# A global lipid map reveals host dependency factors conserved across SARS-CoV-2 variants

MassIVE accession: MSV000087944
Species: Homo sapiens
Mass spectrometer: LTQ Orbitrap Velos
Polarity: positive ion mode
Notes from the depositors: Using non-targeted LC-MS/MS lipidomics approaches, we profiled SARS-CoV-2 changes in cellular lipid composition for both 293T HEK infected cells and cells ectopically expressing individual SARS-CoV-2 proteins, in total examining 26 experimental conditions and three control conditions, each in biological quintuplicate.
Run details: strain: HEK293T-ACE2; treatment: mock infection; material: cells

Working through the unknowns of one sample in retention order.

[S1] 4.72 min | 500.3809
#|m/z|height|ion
1|113.1324|114|C8H17+
2|117.0909|84|C6H13O2+
3|133.0863|1000|C6H13O3+
4|157.1585|117|C10H21O+
5|177.1125|360|C8H17O4+
6|201.1845|107|
7|212.8734|48|
8|224.8159|44|
9|241.8804|52|
10|278.3318|48|
11|286.6986|50|
12|438.7841|46|
13|459.9151|48|
14|483.3551|47|C24H51O9+ (loss of NH3)
Annotation: [M+NH4]+ of C24H50O9; best candidate, uncertain: CCCCCCCCOCCOCCOCCOCCOCCOCCOCCOCCO. Likely class: Organooxygen compounds. A better scan would help confirm this. (p = 0.61).
Possible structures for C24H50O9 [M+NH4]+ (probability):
  CCCCCCCCOCCOCCOCCOCCOCCOCCOCCOCCO 0.61
  CCCCCCCCC(O)COCCOCCOCCOCCOCCOCCOCCO 0.03
  none of these 0.36

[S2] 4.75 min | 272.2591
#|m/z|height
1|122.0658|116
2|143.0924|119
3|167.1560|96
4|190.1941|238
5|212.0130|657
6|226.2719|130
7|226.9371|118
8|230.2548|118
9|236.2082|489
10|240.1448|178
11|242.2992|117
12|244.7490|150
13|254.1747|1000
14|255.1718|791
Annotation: Tentative composition C16H34NO2+. Some main peaks are unassigned, so the spectrum may be mixed.

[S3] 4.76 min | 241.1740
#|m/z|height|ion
1|100.1123|244|C6H14N+ from *NC1CCCCC1
2|142.0688|11|C7H12NS+ from *C(=S)NC1CCCCC1
3|159.0957|20|C7H15N2S+ from *NC(=S)NC1CCCCC1
4|241.1743|1000|C13H25N2S+ precursor
Annotation: [M+H]+ of C13H24N2S, probably N,N'-Dicyclohexylthiourea, S=C(NC1CCCCC1)NC1CCCCC1. Likely class: Thioureas. (p = 0.83).
Possible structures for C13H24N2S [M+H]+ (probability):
  N,N'-Dicyclohexylthiourea, S=C(NC1CCCCC1)NC1CCCCC1 0.83
  none of these 0.17

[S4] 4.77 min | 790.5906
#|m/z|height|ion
1|117.0915|1000|C6H13O2+
2|134.8777|56|
3|157.1225|58|C9H17O2+
4|175.1348|245|
5|233.1763|122|C12H25O4+
6|297.9631|96|
7|301.0931|57|C13H17O8+
8|342.1633|51|
9|433.8627|54|
10|505.3389|55|
11|519.1609|52|
12|535.8785|53|
13|643.1061|49|
14|683.2612|54|
Annotation: [M+NH4]+ of C39H80O14, probably CC(O)COC(C)COC(C)COC(C)COC(C)COC(C)COC(C)COC(C)COC(C)COC(C)COC(C)COC(C)COC(C)CO. A better scan would help confirm this. (p = 0.71).
Possible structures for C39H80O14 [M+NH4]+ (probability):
  CC(O)COC(C)COC(C)COC(C)COC(C)COC(C)COC(C)COC(C)COC(C)COC(C)COC(C)COC(C)COC(C)CO 0.71
  none of these 0.29

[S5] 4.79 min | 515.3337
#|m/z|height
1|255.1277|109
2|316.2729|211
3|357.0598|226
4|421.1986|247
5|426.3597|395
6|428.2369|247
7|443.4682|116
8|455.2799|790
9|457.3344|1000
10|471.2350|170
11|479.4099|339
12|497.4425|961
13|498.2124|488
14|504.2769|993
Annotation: The ion is C26H47N2O8+. Another ion of the same compound would help confirm this. Some main peaks are unassigned, so the spectrum may be mixed.

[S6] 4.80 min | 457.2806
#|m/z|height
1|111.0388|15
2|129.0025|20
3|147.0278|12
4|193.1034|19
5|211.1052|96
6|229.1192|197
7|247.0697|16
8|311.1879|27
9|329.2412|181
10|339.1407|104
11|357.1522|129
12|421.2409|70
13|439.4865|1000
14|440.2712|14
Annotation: Tentative composition C24H41O8+. A better scan would help confirm this. Some main peaks are unassigned, so the spectrum may be mixed.

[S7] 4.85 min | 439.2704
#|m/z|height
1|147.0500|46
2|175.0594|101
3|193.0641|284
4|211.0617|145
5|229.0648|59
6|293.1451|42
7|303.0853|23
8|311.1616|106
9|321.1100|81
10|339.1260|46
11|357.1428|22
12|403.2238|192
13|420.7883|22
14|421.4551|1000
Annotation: The ion is C24H39O7+. A better scan would help confirm this. Some main peaks are unassigned, so the spectrum may be mixed.

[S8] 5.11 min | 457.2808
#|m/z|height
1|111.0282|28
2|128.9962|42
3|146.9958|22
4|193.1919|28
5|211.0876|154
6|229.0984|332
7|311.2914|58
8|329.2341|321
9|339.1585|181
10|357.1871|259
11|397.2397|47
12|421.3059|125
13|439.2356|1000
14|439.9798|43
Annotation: Tentative composition C24H41O8+. A better scan would help confirm this. Some main peaks are unassigned, so the spectrum may be mixed.

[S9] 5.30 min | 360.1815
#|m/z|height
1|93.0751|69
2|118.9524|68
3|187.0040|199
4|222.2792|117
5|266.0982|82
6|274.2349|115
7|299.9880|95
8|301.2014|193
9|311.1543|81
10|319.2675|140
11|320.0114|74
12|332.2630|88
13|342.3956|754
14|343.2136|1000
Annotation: Tentative composition C20H26NO5+. A better scan would help confirm this. Some main peaks are unassigned, so the spectrum may be mixed.

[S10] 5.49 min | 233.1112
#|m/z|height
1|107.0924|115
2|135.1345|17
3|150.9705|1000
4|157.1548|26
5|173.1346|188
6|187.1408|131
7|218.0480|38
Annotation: The ion is C13H17N2S+. A better scan would help confirm this. Some main peaks are unassigned, so the spectrum may be mixed.

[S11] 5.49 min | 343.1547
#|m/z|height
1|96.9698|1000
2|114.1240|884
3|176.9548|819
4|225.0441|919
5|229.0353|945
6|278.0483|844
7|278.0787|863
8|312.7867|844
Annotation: Tentative composition C20H23O5+. A better scan would help confirm this.

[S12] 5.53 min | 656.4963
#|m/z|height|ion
1|99.0807|346|C6H11O+
2|115.0754|522|C6H11O2+
3|115.8503|63|
4|117.0907|93|C6H13O2+
5|120.0248|56|
6|133.0853|140|
7|157.1227|1000|C9H17O2+
8|244.2303|50|
9|300.7983|62|
10|367.1196|53|
11|510.3128|51|
12|518.3750|53|
13|523.2964|60|
14|600.2545|60|
Annotation: C33H70NO11+; most likely C33H66O11 as [M+NH4]+. No structure assigned. Likely class: Organooxygen compounds. A better scan would help confirm this. (p = 0.90).
Possible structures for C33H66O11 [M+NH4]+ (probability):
  C=CCOC(C)COC(C)COC(C)COC(C)COC(C)COC(C)COC(C)COC(C)COC(C)COC(C)CO (in silico) 0.08
  C=CCOCC(C)OCC(C)OCC(C)OCC(C)OCC(C)OCC(C)OCC(C)OCC(C)OCC(C)OCC(C)O (in silico) 0.07
  C=CCOCCCOCCCOCCCOCCCOCCCOCCCOCCCOCCCOCCCOCC(C)O 0.03
  CCC(C)(C)C(=O)OCC(C)OCC(C)OCC(C)OCC(C)OCC(C)OCC(C)OCC(C)OCC(C)OCC(C)O 0.03
  none of these 0.79

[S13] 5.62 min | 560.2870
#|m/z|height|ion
1|101.0599|10|
2|101.0962|17|
3|105.0337|1000|C7H5O+
4|111.0441|64|C6H7O2+
5|123.0443|123|C7H7O2+
6|129.0552|32|
7|149.0601|897|C9H9O2+
8|155.0709|32|
9|205.1230|51|C13H17O2+
10|211.0975|33|
11|223.1334|28|
12|261.1640|31|
13|315.1583|35|
14|377.1968|175|C21H29O6+ (loss of C9H13NO3)
Annotation: C30H42NO9+; most likely C30H38O9 as [M+NH4]+. No structure assigned. (p = 0.82)

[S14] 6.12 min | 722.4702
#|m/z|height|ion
1|103.0392|1000|C4H7O3+
2|121.0651|73|C8H9O+
3|133.0866|62|C6H13O3+
4|147.0656|86|C6H11O4+
5|147.0814|34|
6|165.0915|83|C10H13O2+
7|191.0927|21|
8|209.1190|33|
9|233.1908|182|C16H25O+
10|235.1197|42|
11|259.2061|35|
12|277.2170|245|C18H29O2+
13|313.8106|15|
14|697.6111|14|
Annotation: [M+NH4]+ of C36H64O13; best candidate, uncertain: CC(C)(C)CC(C)(C)c1ccc(OCCOCCOCCOCCOCCOCCOCCOCCOCCOCCOCC(=O)O)cc1. (p = 0.54).
Possible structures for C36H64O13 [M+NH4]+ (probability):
  CC(C)(C)CC(C)(C)c1ccc(OCCOCCOCCOCCOCCOCCOCCOCCOCCOCCOCC(=O)O)cc1 0.54
  CCCCCCCCc1ccc(OCCOCCOCCOCCOCCOCCOCCOCCOCCOCCOCC(=O)O)cc1 0.14
  none of these 0.32

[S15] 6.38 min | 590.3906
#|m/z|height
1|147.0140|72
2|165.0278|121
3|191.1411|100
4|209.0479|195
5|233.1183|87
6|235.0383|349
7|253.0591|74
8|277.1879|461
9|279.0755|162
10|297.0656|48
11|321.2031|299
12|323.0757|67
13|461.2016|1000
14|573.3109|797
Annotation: The ion is C30H56NO10+. A better scan would help confirm this. Some main peaks are unassigned, so the spectrum may be mixed.

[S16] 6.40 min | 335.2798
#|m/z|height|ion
1|97.1009|26|
2|99.1170|34|
3|107.0705|128|C4H11O3+
4|117.0917|20|
5|133.0863|1000|
6|141.1643|46|C10H21+ (loss of C8H18O5)
7|151.0970|137|C6H15O4+ (loss of C12H24O)
8|177.1127|150|
9|185.1908|30|
10|195.1234|456|C8H19O5+ (loss of C10H20)
11|229.2162|32|
12|335.2800|55|C18H39O5+ precursor
Annotation: [M+H]+ of C18H38O5; a weak lead is 2-[2-[2-(2-decoxyethoxy)ethoxy]ethoxy]ethanol, CCCCCCCCCCOCCOCCOCCOCCO or something close to it. Likely class: Organooxygen compounds. (p = 0.63).
Possible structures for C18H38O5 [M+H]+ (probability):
  2-[2-[2-(2-decoxyethoxy)ethoxy]ethoxy]ethanol, CCCCCCCCCCOCCOCCOCCOCCO 0.63
  2-[2-[2-[2-(8-methylnonoxy)ethoxy]ethoxy]ethoxy]ethanol, CC(C)CCCCCCCOCCOCCOCCOCCO 0.05
  none of these 0.32

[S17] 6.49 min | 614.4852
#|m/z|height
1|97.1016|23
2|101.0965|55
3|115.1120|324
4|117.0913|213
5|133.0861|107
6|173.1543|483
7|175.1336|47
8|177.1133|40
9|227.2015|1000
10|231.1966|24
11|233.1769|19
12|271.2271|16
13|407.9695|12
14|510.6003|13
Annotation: By mass alone: 173.1543 C10H21O2+, 133.0861 C6H13O3+, 117.0913 C6H13O2+, 115.1120 C7H15O+, 101.0965 C6H13O+.

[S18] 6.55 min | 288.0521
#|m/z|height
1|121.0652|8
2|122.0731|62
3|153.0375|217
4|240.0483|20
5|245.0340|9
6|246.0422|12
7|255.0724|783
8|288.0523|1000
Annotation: Ranked ion formulas (unconfirmed): C15H14NOS2+ (score 0.40, explains 100%); C9H15NNaO6S+ (score 0.09, explains 100%).

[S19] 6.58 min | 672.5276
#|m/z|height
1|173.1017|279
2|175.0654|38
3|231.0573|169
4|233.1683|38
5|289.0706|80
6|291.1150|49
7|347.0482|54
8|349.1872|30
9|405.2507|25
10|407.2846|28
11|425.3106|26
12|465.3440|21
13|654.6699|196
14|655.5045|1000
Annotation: The ion is C34H74NO11+. A better scan would help confirm this.

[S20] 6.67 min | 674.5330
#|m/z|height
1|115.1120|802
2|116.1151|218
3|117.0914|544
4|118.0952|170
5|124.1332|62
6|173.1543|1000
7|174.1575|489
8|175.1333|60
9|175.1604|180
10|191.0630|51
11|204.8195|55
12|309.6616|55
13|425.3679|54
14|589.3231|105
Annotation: Tentative composition C34H74NO11+. The selected precursor is its M+2 isotope peak. (p = 0.70)

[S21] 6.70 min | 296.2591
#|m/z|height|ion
1|90.0916|188|C4H12NO+
2|93.0701|19|C7H9+
3|95.0858|62|C7H11+
4|107.0858|36|C8H11+ (loss of C10H23NO2)
5|109.1014|24|C8H13+ (loss of C10H21NO2)
6|121.1016|18|C9H13+ (loss of C9H21NO2)
7|135.1172|19|C10H15+ (loss of C8H19NO2)
8|137.1330|31|C10H17+ (loss of C8H17NO2)
9|147.1175|18|C11H15+ (loss of C7H19NO2)
10|194.0102|27|
11|222.0050|74|
12|226.2175|114|C14H28NO+ (loss of C4H6O)
13|240.0159|28|
14|296.2595|1000|C18H34NO2+ precursor
Annotation: Tentative composition C18H34NO2+. (p = 0.74)

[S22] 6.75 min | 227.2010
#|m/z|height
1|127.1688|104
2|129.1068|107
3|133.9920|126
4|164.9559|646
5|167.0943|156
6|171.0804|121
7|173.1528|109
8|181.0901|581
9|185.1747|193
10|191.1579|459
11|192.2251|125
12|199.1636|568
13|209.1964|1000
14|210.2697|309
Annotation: Tentative composition C14H27O2+. A better scan would help confirm this. Some main peaks are unassigned, so the spectrum may be mixed.

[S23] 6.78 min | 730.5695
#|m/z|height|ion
1|97.1006|63|C7H13+
2|99.0799|58|C6H11O+
3|101.0963|123|C6H13O+
4|115.0749|89|C6H11O2+
5|115.1119|563|C7H15O+
6|117.0912|571|C6H13O2+
7|157.1224|42|C9H17O2+
8|159.1371|60|
9|171.1378|47|C10H19O2+
10|173.1541|1000|C10H21O2+
11|175.1322|97|
12|227.2011|229|C14H27O2+
13|231.1946|73|
14|233.1742|54|
Annotation: C37H80NO12+; most likely C37H76O12 as [M+NH4]+. No structure assigned. Likely class: Organooxygen compounds. (p = 0.90).
Possible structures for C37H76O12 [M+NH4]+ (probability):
  CCCCOCC(C)OCC(C)OCC(C)OCC(C)OCC(C)OCC(C)OCC(C)OCC(C)OCC(C)OCC(C)OCC(C)O 0.38
  CCCCOC(C)COC(C)COC(C)COC(C)COC(C)COC(C)COC(C)COC(C)COC(C)COC(C)COC(C)CO 0.13
  CCCCOCCCOCCCOCCCOCCCOCCCOCCCOCCCOCCCOCCCOCCCOCCCO 0.03
  none of these 0.46

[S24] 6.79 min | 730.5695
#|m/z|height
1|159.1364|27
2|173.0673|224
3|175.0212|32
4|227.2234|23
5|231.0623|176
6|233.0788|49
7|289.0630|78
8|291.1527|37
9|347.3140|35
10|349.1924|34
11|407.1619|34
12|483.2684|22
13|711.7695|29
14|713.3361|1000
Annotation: Tentative composition C37H80NO12+. A better scan would help confirm this. Some main peaks are unassigned, so the spectrum may be mixed.

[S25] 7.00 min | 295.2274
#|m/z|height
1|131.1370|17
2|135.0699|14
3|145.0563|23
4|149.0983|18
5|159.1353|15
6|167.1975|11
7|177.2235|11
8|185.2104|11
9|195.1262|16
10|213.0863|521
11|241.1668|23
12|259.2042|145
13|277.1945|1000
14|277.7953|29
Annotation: The ion is C18H31O3+. A better scan would help confirm this. Some main peaks are unassigned, so the spectrum may be mixed.

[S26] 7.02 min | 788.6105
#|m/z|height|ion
1|97.1017|34|
2|99.0802|53|C6H11O+
3|101.0962|111|C6H13O+
4|115.0755|103|C6H11O2+
5|115.1119|548|C7H15O+
6|117.0912|554|C6H13O2+
7|153.8226|19|
8|157.1241|28|
9|159.1383|27|
10|173.1540|1000|C10H21O2+
11|175.1338|69|C9H19O3+
12|231.1954|53|C13H27O3+
13|233.1767|32|
14|298.3455|16|
Annotation: C40H86NO13+; most likely C40H82O13 as [M+NH4]+. No structure assigned. Likely class: Organooxygen compounds. (p = 0.88).
Possible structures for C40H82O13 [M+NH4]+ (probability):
  CCCCOCC(C)OCC(C)OCC(C)OCC(C)OCC(C)OCC(C)OCC(C)OCC(C)OCC(C)OCC(C)OCC(C)OCC(C)O 0.49
  CCCCOC(C)COC(C)COC(C)COC(C)COC(C)COC(C)COC(C)COC(C)COC(C)COC(C)COC(C)COC(C)CO 0.15
  none of these 0.36

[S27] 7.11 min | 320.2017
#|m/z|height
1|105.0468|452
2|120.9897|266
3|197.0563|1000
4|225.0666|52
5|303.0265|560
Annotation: Tentative composition C22H26NO+. A better scan would help confirm this. Some main peaks are unassigned, so the spectrum may be mixed.

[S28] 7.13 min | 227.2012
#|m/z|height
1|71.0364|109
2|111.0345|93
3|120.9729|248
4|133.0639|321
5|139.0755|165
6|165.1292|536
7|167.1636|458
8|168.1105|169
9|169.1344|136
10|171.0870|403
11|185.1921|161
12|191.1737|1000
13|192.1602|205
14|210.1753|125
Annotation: The ion is C14H27O2+. A better scan would help confirm this. Some main peaks are unassigned, so the spectrum may be mixed.

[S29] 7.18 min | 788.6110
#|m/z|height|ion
1|97.1013|52|C7H13+
2|99.0808|59|C6H11O+
3|101.0966|64|C6H13O+
4|115.0756|62|C6H11O2+
5|115.1122|613|C7H15O+
6|117.0914|485|C6H13O2+
7|157.1228|32|
8|159.1385|28|
9|173.1544|1000|C10H21O2+
10|175.1334|69|C9H19O3+
11|231.1968|39|
12|233.1758|41|C12H25O4+
13|255.2336|20|
14|723.6528|14|
Annotation: C40H86NO13+; most likely C40H82O13 as [M+NH4]+. No structure assigned. Likely class: Organooxygen compounds. (p = 0.88).
Possible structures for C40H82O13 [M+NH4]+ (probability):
  CCCCOCC(C)OCC(C)OCC(C)OCC(C)OCC(C)OCC(C)OCC(C)OCC(C)OCC(C)OCC(C)OCC(C)OCC(C)O 0.49
  CCCCOC(C)COC(C)COC(C)COC(C)COC(C)COC(C)COC(C)COC(C)COC(C)COC(C)COC(C)COC(C)CO 0.15
  none of these 0.36
